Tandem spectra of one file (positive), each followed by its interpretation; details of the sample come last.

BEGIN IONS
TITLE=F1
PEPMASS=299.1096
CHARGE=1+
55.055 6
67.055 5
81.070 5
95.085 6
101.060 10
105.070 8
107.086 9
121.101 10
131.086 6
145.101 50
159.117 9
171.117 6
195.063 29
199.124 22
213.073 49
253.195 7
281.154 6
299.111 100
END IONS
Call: [M+Na]+ of C12H20O7; best candidate, uncertain: 3R-[3R-(3R-Hydroxybutyryloxy)-butyryloxy)buteric acid, CC(O)CC(=O)OC(C)CC(=O)OC(C)CC(=O)O. This scan alone may not settle the call. Eluted at 3.1 min.
Annotated peaks: 299.111 precursor; 213.073 C8H14NaO5+; 195.063 C8H12NaO4+; 145.101 C11H13+; 131.086 C10H11+; 121.101 C9H13+; 107.086 C8H11+; 105.070 C8H9+; 101.060 C5H9O2+; 95.085 C7H11+; 81.070 C6H9+; 67.055 C5H7+; 55.055 C4H7+
Chance of each structure for C12H20O7 [M+Na]+: 3R-[3R-(3R-Hydroxybutyryloxy)-butyryloxy)buteric acid, CC(O)CC(=O)OC(C)CC(=O)OC(C)CC(=O)O: 0.51; 2-[3-(4-hydroxybutanoyloxy)butanoyloxy]butanoic acid, CCC(OC(=O)CC(C)OC(=O)CCCO)C(=O)O: 0.03; something else: 0.46

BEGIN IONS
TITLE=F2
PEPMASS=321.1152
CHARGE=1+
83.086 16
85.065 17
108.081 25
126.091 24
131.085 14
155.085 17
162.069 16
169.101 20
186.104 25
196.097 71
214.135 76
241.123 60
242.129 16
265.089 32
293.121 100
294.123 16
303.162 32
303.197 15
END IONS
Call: Losses from the precursor: CO to 293.121. By mass alone: 169.101 C13H13+, 155.085 C12H11+, 131.085 C10H11+, 126.091 C7H12NO+, 108.081 C7H10N+, 85.065 C5H9O+, 83.086 C6H11+. Eluted at 3.3 min.

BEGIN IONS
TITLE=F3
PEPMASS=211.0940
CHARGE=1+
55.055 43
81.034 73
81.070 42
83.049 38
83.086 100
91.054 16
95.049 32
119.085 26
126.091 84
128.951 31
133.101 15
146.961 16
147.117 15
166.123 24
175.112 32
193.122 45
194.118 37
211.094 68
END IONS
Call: [M+Na]+ of C9H16O4; a weak lead is Azelaic acid, O=C(O)CCCCCCCC(=O)O or something close to it. Eluted at 3.2 min.
Annotated peaks: 211.094 precursor; 119.085 C9H11+; 95.049 C6H7O+; 91.054 C7H7+; 83.086 C6H11+; 83.049 C5H7O+; 81.070 C6H9+; 81.034 C5H5O+; 55.055 C4H7+
Chance of each structure for C9H16O4 [M+Na]+: Azelaic acid, O=C(O)CCCCCCCC(=O)O: 0.28; Suberic acid monomethyl ester, COC(=O)CCCCCCC(=O)O: 0.05; something else: 0.67

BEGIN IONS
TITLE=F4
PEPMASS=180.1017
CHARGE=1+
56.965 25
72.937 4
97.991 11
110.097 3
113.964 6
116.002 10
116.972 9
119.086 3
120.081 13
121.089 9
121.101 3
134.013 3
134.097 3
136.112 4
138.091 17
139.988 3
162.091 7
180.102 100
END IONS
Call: Composition C10H14NO2+; not identified further. This scan alone may not settle the call. Eluted at 3.2 min.

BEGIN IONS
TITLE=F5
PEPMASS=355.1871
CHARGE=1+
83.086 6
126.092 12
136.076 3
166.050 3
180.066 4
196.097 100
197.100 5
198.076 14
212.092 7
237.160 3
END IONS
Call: By mass alone: 126.092 C7H12NO+, 83.086 C6H11+. Ranked ion formulas (unconfirmed): C17H27N2O6+ 0.16. Eluted at 3.1 min.

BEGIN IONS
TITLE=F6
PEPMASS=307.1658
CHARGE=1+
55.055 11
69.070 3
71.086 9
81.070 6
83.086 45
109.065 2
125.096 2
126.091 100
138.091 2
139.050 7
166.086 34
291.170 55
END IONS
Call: Ion formula probably C16H23N2O4+. This scan alone may not settle the call. Eluted at 3.1 min.
Annotated peaks: 166.086 C9H12NO2+; 139.050 C6H7N2O2+; 126.091 C7H12NO+; 83.086 C6H11+; 81.070 C6H9+; 71.086 C5H11+; 55.055 C4H7+

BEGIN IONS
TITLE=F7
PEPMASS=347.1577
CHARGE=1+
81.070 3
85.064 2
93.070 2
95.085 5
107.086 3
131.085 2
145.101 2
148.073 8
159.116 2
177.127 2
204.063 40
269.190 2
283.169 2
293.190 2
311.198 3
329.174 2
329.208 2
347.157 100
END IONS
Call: Ion formula probably C16H24N2NaO5+. This scan alone may not settle the call. Eluted at 3.1 min.
Annotated peaks: 347.157 precursor; 204.063 C9H11NNaO3+; 177.127 C12H17O+; 159.116 C12H15+; 148.073 C7H11NNaO+; 145.101 C11H13+; 131.085 C10H11+; 107.086 C8H11+; 95.085 C7H11+; 81.070 C6H9+

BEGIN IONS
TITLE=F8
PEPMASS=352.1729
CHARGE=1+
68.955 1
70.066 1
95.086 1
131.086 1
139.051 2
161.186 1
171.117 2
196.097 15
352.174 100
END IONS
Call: Ion formula probably C16H27NNaO6+. This scan alone may not settle the call. Eluted at 3.2 min.
Annotated peaks: 352.174 precursor; 196.097 C10H14NO3+; 171.117 C13H15+; 131.086 C10H11+; 95.086 C7H11+; 70.066 C4H8N+
Chance of each structure for C16H27NO6 [M+Na]+: Gabapentin enacarbil, CC(OC(=O)NCC1(CC(=O)O)CCCCC1)OC(=O)C(C)C: 0.11; something else: 0.89

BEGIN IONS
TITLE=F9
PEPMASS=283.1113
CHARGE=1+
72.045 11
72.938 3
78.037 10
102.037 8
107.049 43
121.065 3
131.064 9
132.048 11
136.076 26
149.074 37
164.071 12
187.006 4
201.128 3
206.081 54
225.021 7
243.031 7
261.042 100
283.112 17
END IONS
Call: Ion C13H19N2O3S+, likely [M+H]+ of C13H18N2O3S; structure open. Class: Carboxylic acids and derivatives. Eluted at 3.2 min.
Annotated peaks: 283.112 precursor; 206.081 C11H12NO3+; 164.071 C9H10NO2+; 149.074 C5H13N2OS+; 136.076 C8H10NO+; 132.048 C5H10NOS+; 131.064 C5H11N2S+; 107.049 C7H7O+; 102.037 C4H8NS+; 78.037 C2H8NS+; 72.045 C3H6NO+
Chance of each structure for C13H18N2O3S [M+H]+: O=C(CCNC(=O)Cc1ccc(O)cc1)NCCS (in silico): 0.19; something else: 0.81

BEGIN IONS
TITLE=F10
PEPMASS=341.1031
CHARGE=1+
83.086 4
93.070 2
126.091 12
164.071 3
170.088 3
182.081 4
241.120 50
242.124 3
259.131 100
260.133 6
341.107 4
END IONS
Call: By mass alone: 126.091 C7H12NO+. Eluted at 3.2 min.

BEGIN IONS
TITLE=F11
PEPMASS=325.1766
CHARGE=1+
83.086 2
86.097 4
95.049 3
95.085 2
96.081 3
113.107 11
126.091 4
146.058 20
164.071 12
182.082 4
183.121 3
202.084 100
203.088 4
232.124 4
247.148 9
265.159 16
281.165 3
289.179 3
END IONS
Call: Composition C19H26NaO3+; not identified further. Another ion of the same compound would help confirm this. Much of the strong signal is not assigned to this ion. Eluted at 3.2 min.

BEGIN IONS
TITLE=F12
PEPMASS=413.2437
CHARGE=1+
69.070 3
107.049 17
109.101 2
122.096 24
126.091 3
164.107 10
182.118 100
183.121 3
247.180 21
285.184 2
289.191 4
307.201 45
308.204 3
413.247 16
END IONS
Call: Ion formula probably C24H33N2O4+. Eluted at 3.1 min.
Annotated peaks: 413.247 precursor; 307.201 C17H27N2O3+; 289.191 C17H25N2O2+; 247.180 C15H23N2O+; 182.118 C10H16NO2+; 164.107 C10H14NO+; 122.096 C8H12N+; 107.049 C7H7O+

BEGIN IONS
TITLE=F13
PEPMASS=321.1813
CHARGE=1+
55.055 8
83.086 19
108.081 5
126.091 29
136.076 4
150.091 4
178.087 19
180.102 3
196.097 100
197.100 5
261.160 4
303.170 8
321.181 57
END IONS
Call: Ion formula probably C17H25N2O4+. Eluted at 3.1 min.
Annotated peaks: 321.181 precursor; 303.170 C17H23N2O3+; 261.160 C15H21N2O2+; 196.097 C10H14NO3+; 178.087 C10H12NO2+; 126.091 C7H12NO+; 108.081 C7H10N+; 83.086 C6H11+; 55.055 C4H7+

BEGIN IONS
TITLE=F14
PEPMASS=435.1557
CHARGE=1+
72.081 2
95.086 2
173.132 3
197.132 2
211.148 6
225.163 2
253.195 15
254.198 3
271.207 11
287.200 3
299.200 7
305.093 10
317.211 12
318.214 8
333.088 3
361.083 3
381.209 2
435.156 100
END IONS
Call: Ion formula probably C19H28N2NaO6S+. This scan alone may not settle the call. Eluted at 3.2 min.

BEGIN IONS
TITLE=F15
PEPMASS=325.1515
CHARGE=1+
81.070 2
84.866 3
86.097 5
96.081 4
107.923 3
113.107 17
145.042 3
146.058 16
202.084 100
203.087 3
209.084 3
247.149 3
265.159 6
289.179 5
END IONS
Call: Ion formula probably C17H22N2NaO3+. This scan alone may not settle the call. Eluted at 3.2 min.
Annotated peaks: 202.084 C10H13NNaO2+; 146.058 C7H9NNaO+; 113.107 C6H13N2+; 86.097 C5H12N+

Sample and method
Sample origin: Rattus norvegicus
Instrument: Q Exactive
Preparation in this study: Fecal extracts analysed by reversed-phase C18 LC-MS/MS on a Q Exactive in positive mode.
Treatment: prebiotic diet
Material: feces
Setting: normal light-dark cycle
Dataset: ONR Primary - Rat - fecal
